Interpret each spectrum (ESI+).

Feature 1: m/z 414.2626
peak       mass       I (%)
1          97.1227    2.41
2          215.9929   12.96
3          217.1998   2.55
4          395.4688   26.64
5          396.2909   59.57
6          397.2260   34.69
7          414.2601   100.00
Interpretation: The ion is C25H36NO4+. A better scan would help confirm this. RT = 31.8 min

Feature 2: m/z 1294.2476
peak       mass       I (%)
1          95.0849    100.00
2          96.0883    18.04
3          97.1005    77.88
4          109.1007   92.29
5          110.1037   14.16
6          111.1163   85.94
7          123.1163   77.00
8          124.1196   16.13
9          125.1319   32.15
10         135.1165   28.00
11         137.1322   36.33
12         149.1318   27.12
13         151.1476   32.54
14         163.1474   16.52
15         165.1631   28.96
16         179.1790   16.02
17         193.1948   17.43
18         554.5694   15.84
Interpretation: By mass alone: 165.1631 C12H21+, 163.1474 C12H19+, 151.1476 C11H19+, 149.1318 C11H17+, 137.1322 C10H17+, 135.1165 C10H15+, 125.1319 C9H17+, 123.1163 C9H15+, 111.1163 C8H15+, 109.1007 C8H13+, 97.1005 C7H13+, 95.0849 C7H11+. No formula scored well. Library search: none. RT = 31.7 min

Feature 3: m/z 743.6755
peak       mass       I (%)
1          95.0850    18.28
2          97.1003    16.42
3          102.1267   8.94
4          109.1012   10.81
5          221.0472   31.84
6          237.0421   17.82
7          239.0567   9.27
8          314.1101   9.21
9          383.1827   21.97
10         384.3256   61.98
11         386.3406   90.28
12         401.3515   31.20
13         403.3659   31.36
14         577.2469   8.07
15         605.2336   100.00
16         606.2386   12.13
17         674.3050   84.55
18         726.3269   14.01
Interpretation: Tentative composition C49H88N2NaO+. A better scan would help confirm this. RT = 31.9 min

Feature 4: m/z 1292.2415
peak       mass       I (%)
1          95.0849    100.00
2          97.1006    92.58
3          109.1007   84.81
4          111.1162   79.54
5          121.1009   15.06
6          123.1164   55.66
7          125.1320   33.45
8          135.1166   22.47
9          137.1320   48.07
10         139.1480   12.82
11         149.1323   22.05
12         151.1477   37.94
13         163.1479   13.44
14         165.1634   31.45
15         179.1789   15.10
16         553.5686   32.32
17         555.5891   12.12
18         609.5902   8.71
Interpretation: By mass alone: 165.1634 C12H21+, 163.1479 C12H19+, 151.1477 C11H19+, 149.1323 C11H17+, 139.1480 C10H19+, 137.1320 C10H17+, 135.1166 C10H15+, 125.1320 C9H17+, 123.1164 C9H15+, 121.1009 C9H13+, 111.1162 C8H15+, 109.1007 C8H13+, 97.1006 C7H13+, 95.0849 C7H11+. No formula scored well. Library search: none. RT = 31.8 min

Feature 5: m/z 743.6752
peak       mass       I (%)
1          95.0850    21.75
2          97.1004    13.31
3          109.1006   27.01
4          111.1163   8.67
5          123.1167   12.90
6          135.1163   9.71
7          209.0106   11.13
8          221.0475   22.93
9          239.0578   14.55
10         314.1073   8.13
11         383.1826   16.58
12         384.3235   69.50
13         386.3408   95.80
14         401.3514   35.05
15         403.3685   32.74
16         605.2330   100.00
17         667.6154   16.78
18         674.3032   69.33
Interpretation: By mass alone: 135.1163 C10H15+, 123.1167 C9H15+, 111.1163 C8H15+, 109.1006 C8H13+, 97.1004 C7H13+, 95.0850 C7H11+. No formula scored well. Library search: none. RT = 31.4 min

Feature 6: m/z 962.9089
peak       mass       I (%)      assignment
1          549.5928   8.96       C38H77O+
2          563.6241   4.66
3          577.6096   95.85
4          591.6257   12.61
5          605.6443   25.12
6          633.6724   14.64
7          635.7288   5.65
8          647.7146   5.06
9          649.7300   11.90
10         661.7300   25.51
11         663.7354   87.99      C46H95O+
12         675.7078   12.18
13         677.7537   10.51      C47H97O+
14         689.7369   100.00
15         691.8041   10.88
16         703.7717   5.37
17         944.8084   10.16
18         945.8996   19.07
Interpretation: Tentative composition C61H120NO6+. Likely class: Glycerolipids. Confidence 0.74. RT = 31.3 min

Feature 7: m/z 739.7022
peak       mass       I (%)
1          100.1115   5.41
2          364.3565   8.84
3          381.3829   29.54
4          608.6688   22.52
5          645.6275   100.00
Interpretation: Formula candidates: C49H91N2O2+ (82% of fragment height). Under C49H91N2O2+: peaks explained: 645.6275 C42H81N2O2+, 608.6688 C41H86NO+, 381.3829 C24H49N2O+, 364.3565 C24H46NO+, 100.1115 C6H14N+. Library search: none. RT = 31.4 min

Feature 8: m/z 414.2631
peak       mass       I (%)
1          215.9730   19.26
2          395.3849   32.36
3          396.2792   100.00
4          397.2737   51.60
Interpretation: The ion is C25H36NO4+. A better scan would help confirm this. Some main peaks are unassigned, so the spectrum may be mixed. RT = 31.9 min

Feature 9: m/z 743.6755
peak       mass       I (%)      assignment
1          95.0852    11.41      C7H11+
2          97.1004    13.32      C7H13+
3          109.1009   15.40      C8H13+
4          143.9420   9.25
5          221.0477   31.63
6          237.0427   12.78
7          239.0589   8.93
8          284.3307   8.17       C19H42N+
9          383.1789   10.19
10         384.3254   68.71      C26H42NO+
11         386.3412   92.26      C26H44NO+
12         401.3525   32.78      C26H45N2O+
13         403.3679   31.81      C26H47N2O+
14         437.3421   8.25
15         577.2346   11.91
16         605.2339   100.00
17         674.3041   80.00
18         726.3298   15.36
Interpretation: Tentative composition C49H88N2NaO+. A better scan would help confirm this. Confidence 0.76. RT = 31.8 min

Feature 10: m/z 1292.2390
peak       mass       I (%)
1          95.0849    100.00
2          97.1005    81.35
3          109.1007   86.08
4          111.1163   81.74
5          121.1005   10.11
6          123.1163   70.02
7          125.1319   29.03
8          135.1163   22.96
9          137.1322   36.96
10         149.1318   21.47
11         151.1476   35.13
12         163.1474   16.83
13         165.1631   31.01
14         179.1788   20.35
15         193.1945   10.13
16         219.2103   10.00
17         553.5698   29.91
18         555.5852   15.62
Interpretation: By mass alone: 165.1631 C12H21+, 163.1474 C12H19+, 151.1476 C11H19+, 149.1318 C11H17+, 137.1322 C10H17+, 135.1163 C10H15+, 125.1319 C9H17+, 123.1163 C9H15+, 121.1005 C9H13+, 111.1163 C8H15+, 109.1007 C8H13+, 97.1005 C7H13+, 95.0849 C7H11+. No formula scored well. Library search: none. RT = 31.7 min

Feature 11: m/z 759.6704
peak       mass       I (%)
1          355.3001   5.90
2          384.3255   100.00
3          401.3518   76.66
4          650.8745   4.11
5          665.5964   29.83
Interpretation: Formula candidates: C44H92N2O5P+ (68% of fragment height). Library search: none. RT = 31.8 min

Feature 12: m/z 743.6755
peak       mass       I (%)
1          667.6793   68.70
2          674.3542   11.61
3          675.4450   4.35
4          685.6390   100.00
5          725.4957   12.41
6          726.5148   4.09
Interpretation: Tentative composition C49H88N2NaO+. A better scan would help confirm this. RT = 31.9 min

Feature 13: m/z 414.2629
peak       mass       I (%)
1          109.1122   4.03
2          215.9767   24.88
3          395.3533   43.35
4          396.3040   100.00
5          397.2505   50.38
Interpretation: Tentative composition C25H36NO4+. A better scan would help confirm this. Some main peaks are unassigned, so the spectrum may be mixed. RT = 31.6 min

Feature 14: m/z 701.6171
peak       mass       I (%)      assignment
1          105.0693   4.06       C8H9+
2          355.2988   10.53      C25H39O+
3          367.2987   4.33       C26H39O+
4          384.3252   100.00     C26H42NO+
5          401.3516   24.93      C26H45N2O+
Interpretation: [M+H]+ of C44H80N2O4; a weak lead is CCCCCCC(O)CCCCCCCCCCC(=O)NCc1cccc(CNC(=O)CCCCCCCCCCC(O)CCCCCC)c1 or something close to it. Confidence 0.53. RT = 31.5 min.
Chance of each structure for C44H80N2O4 [M+H]+: CCCCCCC(O)CCCCCCCCCCC(=O)NCc1cccc(CNC(=O)CCCCCCCCCCC(O)CCCCCC)c1, p=53%; other, p=47%

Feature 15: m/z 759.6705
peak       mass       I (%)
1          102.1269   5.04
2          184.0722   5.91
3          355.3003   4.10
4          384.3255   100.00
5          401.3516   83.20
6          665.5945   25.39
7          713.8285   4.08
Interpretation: By mass alone: 102.1269 C6H16N+. Formula candidates: C44H92N2O5P+ (65% of fragment height). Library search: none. RT = 32.0 min

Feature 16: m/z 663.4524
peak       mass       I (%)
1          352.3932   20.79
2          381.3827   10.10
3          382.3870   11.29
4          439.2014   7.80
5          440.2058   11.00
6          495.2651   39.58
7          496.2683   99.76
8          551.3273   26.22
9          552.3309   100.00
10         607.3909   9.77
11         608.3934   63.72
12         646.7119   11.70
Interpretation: The ion is C42H64O4P+. RT = 31.4 min

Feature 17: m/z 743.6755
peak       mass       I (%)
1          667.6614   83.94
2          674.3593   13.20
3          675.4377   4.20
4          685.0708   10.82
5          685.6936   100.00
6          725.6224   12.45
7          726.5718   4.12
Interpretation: Tentative composition C49H88N2NaO+. A better scan would help confirm this. RT = 31.8 min

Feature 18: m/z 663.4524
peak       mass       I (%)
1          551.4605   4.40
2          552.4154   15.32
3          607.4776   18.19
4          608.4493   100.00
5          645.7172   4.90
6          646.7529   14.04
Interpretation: The ion is C42H64O4P+. A better scan would help confirm this. Some main peaks are unassigned, so the spectrum may be mixed. RT = 31.4 min

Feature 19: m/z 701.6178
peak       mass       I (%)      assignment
1          105.0694   4.17       C8H9+
2          355.2987   10.96      C25H39O+
3          367.2989   4.34       C26H39O+
4          384.3252   100.00     C26H42NO+
5          401.3516   25.05      C26H45N2O+
Interpretation: [M+H]+ of C44H80N2O4; a weak lead is CCCCCCC(O)CCCCCCCCCCC(=O)NCc1cccc(CNC(=O)CCCCCCCCCCC(O)CCCCCC)c1 or something close to it. Confidence 0.53. RT = 31.8 min.
Chance of each structure for C44H80N2O4 [M+H]+: CCCCCCC(O)CCCCCCCCCCC(=O)NCc1cccc(CNC(=O)CCCCCCCCCCC(O)CCCCCC)c1, p=53%; other, p=47%

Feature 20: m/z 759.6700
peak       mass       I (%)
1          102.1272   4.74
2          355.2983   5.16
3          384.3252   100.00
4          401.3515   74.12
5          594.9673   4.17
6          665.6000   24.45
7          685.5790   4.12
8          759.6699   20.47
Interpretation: Formula candidates: C44H92N2O5P+ (75% of fragment height); C51H87N2O2+ (76% of fragment height). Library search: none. RT = 31.7 min

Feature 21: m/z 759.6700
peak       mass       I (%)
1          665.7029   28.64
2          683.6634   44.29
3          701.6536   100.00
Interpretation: Formula candidates: C44H92N2O5P+ (83% of fragment height). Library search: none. RT = 31.7 min

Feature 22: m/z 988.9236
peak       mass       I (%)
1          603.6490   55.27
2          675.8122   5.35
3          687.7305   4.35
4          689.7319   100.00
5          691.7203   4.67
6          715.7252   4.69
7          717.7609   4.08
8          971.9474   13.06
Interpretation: Tentative composition C63H122NO6+. RT = 31.3 min

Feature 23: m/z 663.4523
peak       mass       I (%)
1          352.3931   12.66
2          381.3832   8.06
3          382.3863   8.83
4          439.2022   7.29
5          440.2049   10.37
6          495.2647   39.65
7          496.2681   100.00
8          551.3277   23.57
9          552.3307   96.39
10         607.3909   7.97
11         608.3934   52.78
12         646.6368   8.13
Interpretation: The ion is C42H64O4P+. Some main peaks are unassigned, so the spectrum may be mixed. RT = 31.9 min

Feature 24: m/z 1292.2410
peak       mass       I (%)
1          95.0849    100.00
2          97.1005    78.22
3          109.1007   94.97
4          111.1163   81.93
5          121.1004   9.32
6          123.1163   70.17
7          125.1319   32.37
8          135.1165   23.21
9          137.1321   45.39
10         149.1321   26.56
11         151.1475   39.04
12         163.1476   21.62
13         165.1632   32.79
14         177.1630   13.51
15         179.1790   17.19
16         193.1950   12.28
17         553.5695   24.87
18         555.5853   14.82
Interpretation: By mass alone: 165.1632 C12H21+, 163.1476 C12H19+, 151.1475 C11H19+, 149.1321 C11H17+, 137.1321 C10H17+, 135.1165 C10H15+, 125.1319 C9H17+, 123.1163 C9H15+, 121.1004 C9H13+, 111.1163 C8H15+, 109.1007 C8H13+, 97.1005 C7H13+, 95.0849 C7H11+. No formula scored well. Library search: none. RT = 31.5 min

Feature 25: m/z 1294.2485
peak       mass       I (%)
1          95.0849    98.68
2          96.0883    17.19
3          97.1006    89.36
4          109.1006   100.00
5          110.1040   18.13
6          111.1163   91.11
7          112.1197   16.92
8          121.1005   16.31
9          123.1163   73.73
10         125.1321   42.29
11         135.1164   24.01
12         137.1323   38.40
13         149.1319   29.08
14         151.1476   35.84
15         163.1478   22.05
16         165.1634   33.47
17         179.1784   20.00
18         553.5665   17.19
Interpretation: By mass alone: 165.1634 C12H21+, 163.1478 C12H19+, 151.1476 C11H19+, 149.1319 C11H17+, 137.1323 C10H17+, 135.1164 C10H15+, 125.1321 C9H17+, 123.1163 C9H15+, 121.1005 C9H13+, 111.1163 C8H15+, 109.1006 C8H13+, 97.1006 C7H13+, 95.0849 C7H11+. No formula scored well. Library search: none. RT = 31.6 min

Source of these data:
Source given for the study: soil microbial community
Mass spectrometer: LTQ Orbitrap Velos Pro
Method: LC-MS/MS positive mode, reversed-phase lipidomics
Time: 10 min after wet-up
Treatment: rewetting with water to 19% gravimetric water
Material: arid grassland soil
Dataset: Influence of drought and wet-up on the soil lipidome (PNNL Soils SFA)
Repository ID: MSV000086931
